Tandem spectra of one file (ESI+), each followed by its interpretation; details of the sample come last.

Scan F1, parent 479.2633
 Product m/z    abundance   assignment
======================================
    437.1745            4
    400.3098           28
    399.3058          100 C21H44NaO5+
    355.2216            4
    291.1915            4
    275.1922            4
    227.1973           15
    227.1668            6
    203.1785            4
    167.1050            4
    161.0129            4
    157.0906            5
    133.0860            3
     99.0500            4
Annotation: Tentative composition C21H44NaO8S+. tR 6.3 min.
Candidates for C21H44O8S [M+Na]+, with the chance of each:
- CCCCCCCCCCCCCOCCOCCOCCOCCOS(=O)(=O)O, p=0.29
- something else, p=0.71

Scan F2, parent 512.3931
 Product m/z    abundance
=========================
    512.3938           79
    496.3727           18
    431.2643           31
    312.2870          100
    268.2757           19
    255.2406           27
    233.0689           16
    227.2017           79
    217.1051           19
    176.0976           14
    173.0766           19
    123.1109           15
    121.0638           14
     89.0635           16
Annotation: Tentative composition C29H54NO6+. tR 6.3 min.

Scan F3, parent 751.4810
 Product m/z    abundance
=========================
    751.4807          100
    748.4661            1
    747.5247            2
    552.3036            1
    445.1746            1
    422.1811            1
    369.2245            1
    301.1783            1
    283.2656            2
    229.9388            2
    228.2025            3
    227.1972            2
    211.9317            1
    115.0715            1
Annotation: Ion formula C36H72NaO14+; adduct and structure open. This ion alone may not settle the call. tR 6.3 min.

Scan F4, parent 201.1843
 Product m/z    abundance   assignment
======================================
    201.1845          100 C12H25O2+ (precursor)
    181.0236            2
    177.9605            2
    131.1073            2   C7H15O2+
    117.0926            3
    115.0708            1
    109.1036            2
    103.0765            8   C5H11O2+
    101.0558            5
     97.1002            3     C7H13+
     97.0645            4     C6H9O+
     95.0871            4
     89.0595            3
     81.0695            2      C6H9+
Annotation: Likely formula C12H24O2 ([M+H]+, ion C12H25O2+). A better scan would help confirm this. tR 6.3 min.
Candidates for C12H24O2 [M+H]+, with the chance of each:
- Dodecanoic acid, CCCCCCCCCCCC(=O)O, p=0.30
- something else, p=0.70

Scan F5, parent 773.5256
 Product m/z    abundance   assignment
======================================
    773.5252           25 C38H77O15+ (precursor)
    228.2038           11
    227.1993          100  C14H27O2+
    177.1115            4
    133.0857            3
Annotation: [M+H]+ of C38H76O15; probably CCCCCCCCCCCC(=O)OCCOCCOCCOCCOCCOCCOCCOCCOCCOCCOCCOCCOCCO or a near isomer. Class: Fatty Acyls. tR 6.3 min.
Candidates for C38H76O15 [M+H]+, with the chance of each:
- CCCCCCCCCCCC(=O)OCCOCCOCCOCCOCCOCCOCCOCCOCCOCCOCCOCCOCCO, p=0.71
- something else, p=0.29

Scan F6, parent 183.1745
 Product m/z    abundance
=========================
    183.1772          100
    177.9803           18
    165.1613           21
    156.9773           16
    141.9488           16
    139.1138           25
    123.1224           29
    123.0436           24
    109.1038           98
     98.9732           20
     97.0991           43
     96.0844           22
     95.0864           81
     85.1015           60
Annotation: Low-mass fragments fit 95.0864 C7H11+, 85.1015 C6H13+. No formula scored well. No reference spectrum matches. tR 6.3 min.

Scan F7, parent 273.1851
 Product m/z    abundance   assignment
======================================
    273.1840          100 C18H25O2+ (precursor)
    271.2174            3
    256.1819            4
    255.1740           41   C18H23O+
    240.1572            5
    236.2057            2
    235.2172            3
    225.1274            6   C16H17O+
    215.1834            4
    212.1664            4
    197.1287            2
    173.1353            4
    140.0514            4
    107.0693            6
Annotation: Tentatively Galaxolidone, CC1COC(=O)c2cc3c(cc21)C(C)(C)C(C)C3(C)C (C18H24O2, [M+H]+). tR 6.3 min.
Candidates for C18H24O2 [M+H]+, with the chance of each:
- Galaxolidone, CC1COC(=O)c2cc3c(cc21)C(C)(C)C(C)C3(C)C, p=0.56
- something else, p=0.44

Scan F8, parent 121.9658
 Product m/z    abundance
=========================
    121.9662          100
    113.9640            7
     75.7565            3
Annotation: Likely inorganic or metal-containing ion. A better scan would help confirm this. tR 6.3 min.

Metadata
Sample origin: Homo sapiens
MS platform: maXis
Preparation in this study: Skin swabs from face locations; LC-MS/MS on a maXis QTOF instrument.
Treatment: Colgate facial cleanser
Material: facial skin swab
Time: day 14, 84 hours after use
Data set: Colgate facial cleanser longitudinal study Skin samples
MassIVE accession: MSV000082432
